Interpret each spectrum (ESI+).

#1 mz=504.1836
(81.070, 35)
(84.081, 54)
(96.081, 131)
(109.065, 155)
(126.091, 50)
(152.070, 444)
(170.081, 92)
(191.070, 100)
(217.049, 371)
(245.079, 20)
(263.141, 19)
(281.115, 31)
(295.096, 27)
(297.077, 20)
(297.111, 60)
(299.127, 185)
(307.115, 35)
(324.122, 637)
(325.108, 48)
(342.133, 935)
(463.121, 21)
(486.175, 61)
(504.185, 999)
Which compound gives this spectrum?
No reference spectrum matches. Tentative formulas, best first: C18H35NO13P+, score 0.59; C29H30NO5S+, score 0.20; C23H31NNaO10+, score 0.13. If right, neutral C18H34NO13P, [M+H]+. Under C18H35NO13P+: assigned ions: 486.175 C18H33NO12P+, 342.133 C12H25NO8P+, 324.122 C12H23NO7P+, 299.127 C11H24O7P+, 297.111 C11H22O7P+, 217.049 C12H9O4+, 191.070 C11H11O3+, 170.081 C8H12NO3+, 152.070 C8H10NO2+, 126.091 C7H12NO+, 109.065 C7H9O+, 96.081 C6H10N+, 84.081 C5H10N+. Precursor loses C6H10O5 to 342.133, C6H12O6 to 324.122. Elutes at 4.1 min.

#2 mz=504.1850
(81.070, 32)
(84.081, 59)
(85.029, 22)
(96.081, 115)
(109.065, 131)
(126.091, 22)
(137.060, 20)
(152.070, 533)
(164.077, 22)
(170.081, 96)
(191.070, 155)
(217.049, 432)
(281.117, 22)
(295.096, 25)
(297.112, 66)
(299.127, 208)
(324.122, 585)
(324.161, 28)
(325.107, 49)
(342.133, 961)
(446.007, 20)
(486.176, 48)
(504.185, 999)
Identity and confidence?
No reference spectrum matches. Tentative formulas, best first: C25H30NO10+, score 0.75; C29H30NO5S+, score 0.11. Under C25H30NO10+: peaks explained: 486.176 C25H28NO9+, 342.133 C19H20NO5+, 325.107 C19H17O5+, 324.122 C19H18NO4+, 299.127 C18H19O4+, 297.112 C18H17O4+, 217.049 C12H9O4+, 191.070 C11H11O3+, 170.081 C8H12NO3+, 152.070 C8H10NO2+, 109.065 C7H9O+, 96.081 C6H10N+, 84.081 C5H10N+. Precursor loses C6H10O5 to 342.133, C6H12O6 to 324.122. Elutes at 4.1 min.

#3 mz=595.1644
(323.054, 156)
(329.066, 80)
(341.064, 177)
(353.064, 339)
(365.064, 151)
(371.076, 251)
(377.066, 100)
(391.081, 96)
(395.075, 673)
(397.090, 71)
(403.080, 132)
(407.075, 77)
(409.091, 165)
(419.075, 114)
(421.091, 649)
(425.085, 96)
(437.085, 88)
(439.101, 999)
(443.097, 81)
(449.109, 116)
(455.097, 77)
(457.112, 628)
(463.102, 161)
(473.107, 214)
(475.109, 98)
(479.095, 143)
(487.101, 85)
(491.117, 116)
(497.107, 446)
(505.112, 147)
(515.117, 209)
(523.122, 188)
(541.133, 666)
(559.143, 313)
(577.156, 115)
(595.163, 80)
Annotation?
Composition C27H31O15+; not identified further. Estimated probability 1.00. Elutes at 4.1 min.
Annotated peaks: m/z 323.054 C18H11O6+; m/z 329.066 C17H13O7+; m/z 341.064 C18H13O7+; m/z 353.064 C19H13O7+; m/z 371.076 C19H15O8+; m/z 397.090 C21H17O8+; m/z 443.097 C22H19O10+; m/z 449.109 C21H21O11+; m/z 457.112 C23H21O10+; m/z 463.102 C25H19O9+; m/z 473.107 C23H21O11+; m/z 475.109 C19H23O14+; m/z 479.095 C25H19O10+; m/z 491.117 C23H23O12+; m/z 497.107 C25H21O11+ loss of C2H10O4; m/z 505.112 C27H21O10+ loss of H10O5; m/z 515.117 C25H23O12+ loss of C2H8O3; m/z 523.122 C27H23O11+ loss of H8O4; m/z 541.133 C27H25O12+ loss of 3 H2O; m/z 559.143 C27H27O13+ loss of 2 H2O; m/z 577.156 C27H29O14+ loss of H2O; m/z 595.163 C27H31O15+ (precursor)

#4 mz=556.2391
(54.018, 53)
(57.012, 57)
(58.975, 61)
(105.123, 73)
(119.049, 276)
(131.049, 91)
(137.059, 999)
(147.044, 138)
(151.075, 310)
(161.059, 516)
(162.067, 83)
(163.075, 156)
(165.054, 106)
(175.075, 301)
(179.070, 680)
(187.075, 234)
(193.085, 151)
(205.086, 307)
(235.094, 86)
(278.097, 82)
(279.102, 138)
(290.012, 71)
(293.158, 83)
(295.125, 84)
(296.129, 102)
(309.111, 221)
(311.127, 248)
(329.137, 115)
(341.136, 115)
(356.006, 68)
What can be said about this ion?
Tentatively COc1cc(C(OC2OC(CO)C(O)C(O)C2O)C(CO)Oc2ccc(C=CCO)cc2OC)ccc1O or a related isomer (C26H34O12, [M+NH4]+). Estimated probability 0.53. Elutes at 4.1 min.
Annotated peaks: m/z 119.049 C8H7O+; m/z 131.049 C9H7O+; m/z 137.059 C8H9O2+; m/z 147.044 C9H7O2+; m/z 151.075 C9H11O2+; m/z 161.059 C10H9O2+; m/z 163.075 C10H11O2+; m/z 165.054 C9H9O3+; m/z 175.075 C11H11O2+; m/z 179.070 C10H11O3+; m/z 187.075 C12H11O2+; m/z 193.085 C11H13O3+; m/z 205.086 C12H13O3+; m/z 278.097 C21H12N+; m/z 279.102 C18H15O3+; m/z 296.129 C18H18NO3+; m/z 329.137 C19H21O5+
Candidates for C26H34O12 [M+NH4]+, with the chance of each: Citrusin A, COc1cc(C=CCO)ccc1OC(CO)C(O)c1ccc(OC2OC(CO)C(O)C(O)C2O)c(OC)c1, p=0.30; COc1ccc(C(OC2OC(CO)C(O)C(O)C2O)C(CO)Oc2ccc(C=CCO)cc2OC)cc1O, p=0.13; COc1cc(C(OC2OC(CO)C(O)C(O)C2O)C(CO)Oc2ccc(C=CCO)cc2OC)ccc1O, p=0.11; COc1cc(C(O)C(CO)Oc2ccc(C=CCOC3OC(CO)C(O)C(O)C3O)cc2OC)ccc1O, p=0.07; COc1cc(C(O)C(COC2OC(CO)C(O)C(O)C2O)Oc2ccc(C=CCO)cc2OC)ccc1O, p=0.07; something else, p=0.32

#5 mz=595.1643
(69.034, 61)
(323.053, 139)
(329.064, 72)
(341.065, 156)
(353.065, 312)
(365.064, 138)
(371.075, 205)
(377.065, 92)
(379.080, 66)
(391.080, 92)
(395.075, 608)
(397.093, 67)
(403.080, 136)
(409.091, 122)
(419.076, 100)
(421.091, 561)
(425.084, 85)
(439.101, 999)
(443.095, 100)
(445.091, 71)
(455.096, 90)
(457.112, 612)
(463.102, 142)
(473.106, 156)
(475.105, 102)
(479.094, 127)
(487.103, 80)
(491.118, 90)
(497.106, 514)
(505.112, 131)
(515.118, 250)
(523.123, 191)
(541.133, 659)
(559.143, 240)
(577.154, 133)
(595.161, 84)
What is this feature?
Composition C27H31O15+; not identified further. Estimated probability 1.00. Elutes at 4.1 min.
Annotated peaks: m/z 69.034 C4H5O+; m/z 341.065 C18H13O7+; m/z 353.065 C19H13O7+; m/z 371.075 C19H15O8+; m/z 397.093 C21H17O8+; m/z 445.091 C25H17O8+; m/z 457.112 C23H21O10+; m/z 463.102 C25H19O9+; m/z 473.106 C23H21O11+; m/z 475.105 C26H19O9+; m/z 491.118 C23H23O12+; m/z 497.106 C25H21O11+ loss of C2H10O4; m/z 505.112 C27H21O10+ loss of H10O5; m/z 515.118 C25H23O12+ loss of C2H8O3; m/z 523.123 C27H23O11+ loss of H8O4; m/z 541.133 C27H25O12+ loss of 3 H2O; m/z 559.143 C27H27O13+ loss of 2 H2O; m/z 577.154 C27H29O14+ loss of H2O; m/z 595.161 C27H31O15+ (precursor)

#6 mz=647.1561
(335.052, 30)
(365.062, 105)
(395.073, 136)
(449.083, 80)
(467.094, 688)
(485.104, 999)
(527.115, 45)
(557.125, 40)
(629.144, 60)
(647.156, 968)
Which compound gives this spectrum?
Ion C28H32NaO16+, likely [M+Na]+ of C28H32O16; structure open. Estimated probability 0.99. Elutes at 4.1 min.
Annotated peaks: m/z 365.062 C18H14NaO7+; m/z 395.073 C19H16NaO8+; m/z 449.083 C22H18NaO9+; m/z 467.094 C22H20NaO10+; m/z 485.104 C22H22NaO11+; m/z 527.115 C24H24NaO12+; m/z 557.125 C25H26NaO13+ loss of C3H6O3; m/z 647.156 C28H32NaO16+ (precursor)
Candidates for C28H32O16 [M+Na]+, with the chance of each: 7-O-glucosylisoscoparin, COc1cc(-c2cc(=O)c3c(O)c(C4OC(CO)C(O)C(O)C4O)c(OC4OC(CO)C(O)C(O)C4O)cc3o2)ccc1O, p=0.10; Isoscoparin 2''-O-glucoside, COc1cc(-c2cc(=O)c3c(O)c(C4OC(CO)C(O)C(O)C4OC4OC(CO)C(O)C(O)C4O)c(O)cc3o2)ccc1O, p=0.03; something else, p=0.87

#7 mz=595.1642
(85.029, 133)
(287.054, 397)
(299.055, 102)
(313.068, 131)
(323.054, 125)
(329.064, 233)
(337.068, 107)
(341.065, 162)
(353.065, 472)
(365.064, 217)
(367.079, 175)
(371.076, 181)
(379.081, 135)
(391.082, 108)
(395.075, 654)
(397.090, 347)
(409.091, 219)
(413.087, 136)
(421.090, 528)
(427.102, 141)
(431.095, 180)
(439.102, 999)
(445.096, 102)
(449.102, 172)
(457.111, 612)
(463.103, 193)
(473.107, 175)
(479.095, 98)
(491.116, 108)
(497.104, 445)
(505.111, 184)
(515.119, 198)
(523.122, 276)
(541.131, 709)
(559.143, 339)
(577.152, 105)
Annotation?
Composition C27H31O15+; not identified further. Elutes at 4.1 min.

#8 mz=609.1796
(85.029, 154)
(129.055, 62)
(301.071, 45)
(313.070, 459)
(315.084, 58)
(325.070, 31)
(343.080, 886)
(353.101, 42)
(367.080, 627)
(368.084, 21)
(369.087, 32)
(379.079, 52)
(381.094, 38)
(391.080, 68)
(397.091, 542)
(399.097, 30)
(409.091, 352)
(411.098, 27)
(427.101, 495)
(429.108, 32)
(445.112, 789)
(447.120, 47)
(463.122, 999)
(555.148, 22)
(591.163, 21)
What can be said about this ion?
Tentatively COc1cc(-c2cc(=O)c3c(O)c(C4OC(CO)C(O)C(O)C4OC4OC(C)C(O)C(O)C4O)c(O)cc3o2)ccc1O or a related isomer (C28H32O15, [M+H]+). Likely class: Flavonoids. Estimated probability 0.53. Elutes at 4.1 min.
Annotated peaks: m/z 85.029 C4H5O2+; m/z 129.055 C6H9O3+; m/z 301.071 C16H13O6+; m/z 313.070 C17H13O6+; m/z 343.080 C18H15O7+; m/z 353.101 C20H17O6+; m/z 367.080 C20H15O7+; m/z 397.091 C21H17O8+; m/z 427.101 C22H19O9+; m/z 445.112 C22H21O10+; m/z 463.122 C22H23O11+
Candidates for C28H32O15 [M+H]+, with the chance of each: COc1cc(-c2cc(=O)c3c(O)c(C4OC(CO)C(O)C(O)C4OC4OC(C)C(O)C(O)C4O)c(O)cc3o2)ccc1O, p=0.08; COc1ccc(-c2cc(=O)c3c(O)c(C4OC(CO)C(O)C(O)C4OC4OC(C)C(O)C(O)C4O)c(O)cc3o2)cc1O (in silico), p=0.05; COc1cc2oc(-c3ccc(O)c(O)c3)cc(=O)c2c(O)c1C1OC(CO)C(O)C(O)C1OC1OC(C)C(O)C(O)C1O, p=0.03; something else, p=0.84

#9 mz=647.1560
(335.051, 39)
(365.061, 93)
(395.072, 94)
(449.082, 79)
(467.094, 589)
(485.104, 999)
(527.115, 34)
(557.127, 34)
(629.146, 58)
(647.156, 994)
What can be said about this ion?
Ion C28H32NaO16+, likely [M+Na]+ of C28H32O16; structure open. Estimated probability 0.99. Elutes at 4.2 min.
Annotated peaks: m/z 395.072 C19H16NaO8+; m/z 449.082 C22H18NaO9+; m/z 467.094 C22H20NaO10+; m/z 485.104 C22H22NaO11+; m/z 629.146 C28H30NaO15+ loss of H2O; m/z 647.156 C28H32NaO16+ (precursor)
Candidates for C28H32O16 [M+Na]+, with the chance of each: 7-O-glucosylisoscoparin, COc1cc(-c2cc(=O)c3c(O)c(C4OC(CO)C(O)C(O)C4O)c(OC4OC(CO)C(O)C(O)C4O)cc3o2)ccc1O, p=0.10; Isoscoparin 2''-O-glucoside, COc1cc(-c2cc(=O)c3c(O)c(C4OC(CO)C(O)C(O)C4OC4OC(CO)C(O)C(O)C4O)c(O)cc3o2)ccc1O, p=0.03; something else, p=0.87

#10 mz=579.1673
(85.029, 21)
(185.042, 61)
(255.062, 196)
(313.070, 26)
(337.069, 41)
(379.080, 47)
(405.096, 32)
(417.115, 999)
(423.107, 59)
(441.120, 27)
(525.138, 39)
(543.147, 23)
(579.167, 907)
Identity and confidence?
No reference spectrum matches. Tentative formulas, best first: C25H32NaO14+, score 0.24. Precursor loses C6H10O5 to 417.115, C12H20O10 to 255.062. Elutes at 4.2 min.

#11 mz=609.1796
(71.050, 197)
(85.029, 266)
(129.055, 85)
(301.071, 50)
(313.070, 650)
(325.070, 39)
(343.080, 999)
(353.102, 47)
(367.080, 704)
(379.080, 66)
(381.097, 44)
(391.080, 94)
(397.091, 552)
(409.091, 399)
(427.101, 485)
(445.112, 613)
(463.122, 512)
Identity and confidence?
Tentatively COc1cc(-c2cc(=O)c3c(O)c(C4OC(CO)C(O)C(O)C4OC4OC(C)C(O)C(O)C4O)c(O)cc3o2)ccc1O or a related isomer (C28H32O15, [M+H]+). Likely class: Flavonoids. Estimated probability 0.53. Elutes at 4.2 min.
Annotated peaks: m/z 71.050 C4H7O+; m/z 85.029 C4H5O2+; m/z 129.055 C6H9O3+; m/z 301.071 C16H13O6+; m/z 313.070 C17H13O6+; m/z 343.080 C18H15O7+; m/z 353.102 C20H17O6+; m/z 367.080 C20H15O7+; m/z 381.097 C21H17O7+; m/z 397.091 C21H17O8+; m/z 427.101 C22H19O9+; m/z 445.112 C22H21O10+; m/z 463.122 C22H23O11+
Candidates for C28H32O15 [M+H]+, with the chance of each: COc1cc(-c2cc(=O)c3c(O)c(C4OC(CO)C(O)C(O)C4OC4OC(C)C(O)C(O)C4O)c(O)cc3o2)ccc1O, p=0.08; COc1ccc(-c2cc(=O)c3c(O)c(C4OC(CO)C(O)C(O)C4OC4OC(C)C(O)C(O)C4O)c(O)cc3o2)cc1O (in silico), p=0.05; COc1cc2oc(-c3ccc(O)c(O)c3)cc(=O)c2c(O)c1C1OC(CO)C(O)C(O)C1OC1OC(C)C(O)C(O)C1O, p=0.03; something else, p=0.84

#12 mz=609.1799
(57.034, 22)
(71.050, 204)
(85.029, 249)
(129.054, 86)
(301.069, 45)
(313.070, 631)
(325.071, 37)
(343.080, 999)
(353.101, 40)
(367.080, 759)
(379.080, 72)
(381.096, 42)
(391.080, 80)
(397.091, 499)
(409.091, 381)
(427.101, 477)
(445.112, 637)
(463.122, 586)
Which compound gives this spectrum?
Tentatively COc1cc(-c2cc(=O)c3c(O)c(C4OC(CO)C(O)C(O)C4OC4OC(C)C(O)C(O)C4O)c(O)cc3o2)ccc1O or a related isomer (C28H32O15, [M+H]+). Likely class: Flavonoids. Estimated probability 0.53. Elutes at 4.2 min.
Annotated peaks: m/z 71.050 C4H7O+; m/z 85.029 C4H5O2+; m/z 129.054 C6H9O3+; m/z 313.070 C17H13O6+; m/z 343.080 C18H15O7+; m/z 367.080 C20H15O7+; m/z 381.096 C21H17O7+; m/z 397.091 C21H17O8+; m/z 427.101 C22H19O9+; m/z 445.112 C22H21O10+; m/z 463.122 C22H23O11+
Candidates for C28H32O15 [M+H]+, with the chance of each: COc1cc(-c2cc(=O)c3c(O)c(C4OC(CO)C(O)C(O)C4OC4OC(C)C(O)C(O)C4O)c(O)cc3o2)ccc1O, p=0.08; COc1ccc(-c2cc(=O)c3c(O)c(C4OC(CO)C(O)C(O)C4OC4OC(C)C(O)C(O)C4O)c(O)cc3o2)cc1O (in silico), p=0.05; COc1cc2oc(-c3ccc(O)c(O)c3)cc(=O)c2c(O)c1C1OC(CO)C(O)C(O)C1OC1OC(C)C(O)C(O)C1O, p=0.03; something else, p=0.84

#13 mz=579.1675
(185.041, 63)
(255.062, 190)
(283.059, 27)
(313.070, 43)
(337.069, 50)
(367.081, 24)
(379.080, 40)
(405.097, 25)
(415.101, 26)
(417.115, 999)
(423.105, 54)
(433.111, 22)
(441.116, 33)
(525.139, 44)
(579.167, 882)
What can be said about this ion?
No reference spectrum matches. Formula: undetermined. Precursor loses C6H10O5 to 417.115, C12H20O10 to 255.062. Elutes at 4.2 min.

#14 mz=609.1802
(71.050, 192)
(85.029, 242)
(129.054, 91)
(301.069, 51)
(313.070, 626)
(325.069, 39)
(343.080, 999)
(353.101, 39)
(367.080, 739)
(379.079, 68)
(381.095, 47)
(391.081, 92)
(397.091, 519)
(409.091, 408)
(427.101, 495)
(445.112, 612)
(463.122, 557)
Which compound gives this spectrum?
Tentatively COc1cc(-c2cc(=O)c3c(O)c(C4OC(CO)C(O)C(O)C4OC4OC(C)C(O)C(O)C4O)c(O)cc3o2)ccc1O or a related isomer (C28H32O15, [M+H]+). Likely class: Flavonoids. Estimated probability 0.53. Elutes at 4.2 min.
Annotated peaks: m/z 71.050 C4H7O+; m/z 85.029 C4H5O2+; m/z 129.054 C6H9O3+; m/z 313.070 C17H13O6+; m/z 343.080 C18H15O7+; m/z 367.080 C20H15O7+; m/z 397.091 C21H17O8+; m/z 427.101 C22H19O9+; m/z 445.112 C22H21O10+; m/z 463.122 C22H23O11+
Candidates for C28H32O15 [M+H]+, with the chance of each: COc1cc(-c2cc(=O)c3c(O)c(C4OC(CO)C(O)C(O)C4OC4OC(C)C(O)C(O)C4O)c(O)cc3o2)ccc1O, p=0.08; COc1ccc(-c2cc(=O)c3c(O)c(C4OC(CO)C(O)C(O)C4OC4OC(C)C(O)C(O)C4O)c(O)cc3o2)cc1O (in silico), p=0.05; COc1cc2oc(-c3ccc(O)c(O)c3)cc(=O)c2c(O)c1C1OC(CO)C(O)C(O)C1OC1OC(C)C(O)C(O)C1O, p=0.03; something else, p=0.84

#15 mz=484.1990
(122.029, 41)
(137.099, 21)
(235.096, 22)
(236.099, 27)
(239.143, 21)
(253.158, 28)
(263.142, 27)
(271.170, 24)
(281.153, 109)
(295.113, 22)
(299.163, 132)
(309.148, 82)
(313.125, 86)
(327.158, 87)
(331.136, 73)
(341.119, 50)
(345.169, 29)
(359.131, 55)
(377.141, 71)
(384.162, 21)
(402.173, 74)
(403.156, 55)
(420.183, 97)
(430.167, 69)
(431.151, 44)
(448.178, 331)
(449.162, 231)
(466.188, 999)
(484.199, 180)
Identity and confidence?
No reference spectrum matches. Tentative formulas, best first: C23H34NO8S+, score 0.40. Precursor loses H2O to 466.188, H2O + NH3 to 449.162, 2 H2O to 448.178. Elutes at 4.2 min.

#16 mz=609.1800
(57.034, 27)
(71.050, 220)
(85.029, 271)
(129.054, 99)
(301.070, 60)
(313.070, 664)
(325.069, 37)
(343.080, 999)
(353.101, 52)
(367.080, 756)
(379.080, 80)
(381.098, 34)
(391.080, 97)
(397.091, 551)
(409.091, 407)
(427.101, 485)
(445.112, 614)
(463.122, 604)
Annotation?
Tentatively COc1cc(-c2cc(=O)c3c(O)c(C4OC(CO)C(O)C(O)C4OC4OC(C)C(O)C(O)C4O)c(O)cc3o2)ccc1O or a related isomer (C28H32O15, [M+H]+). Likely class: Flavonoids. Estimated probability 0.53. Elutes at 4.2 min.
Annotated peaks: m/z 71.050 C4H7O+; m/z 85.029 C4H5O2+; m/z 129.054 C6H9O3+; m/z 301.070 C16H13O6+; m/z 313.070 C17H13O6+; m/z 343.080 C18H15O7+; m/z 353.101 C20H17O6+; m/z 367.080 C20H15O7+; m/z 397.091 C21H17O8+; m/z 427.101 C22H19O9+; m/z 445.112 C22H21O10+; m/z 463.122 C22H23O11+
Candidates for C28H32O15 [M+H]+, with the chance of each: COc1cc(-c2cc(=O)c3c(O)c(C4OC(CO)C(O)C(O)C4OC4OC(C)C(O)C(O)C4O)c(O)cc3o2)ccc1O, p=0.08; COc1ccc(-c2cc(=O)c3c(O)c(C4OC(CO)C(O)C(O)C4OC4OC(C)C(O)C(O)C4O)c(O)cc3o2)cc1O (in silico), p=0.05; COc1cc2oc(-c3ccc(O)c(O)c3)cc(=O)c2c(O)c1C1OC(CO)C(O)C(O)C1OC1OC(C)C(O)C(O)C1O, p=0.03; something else, p=0.84

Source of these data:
Organism or sample type: Senna alexandrina
Acquired on: Orbitrap Fusion
Sample: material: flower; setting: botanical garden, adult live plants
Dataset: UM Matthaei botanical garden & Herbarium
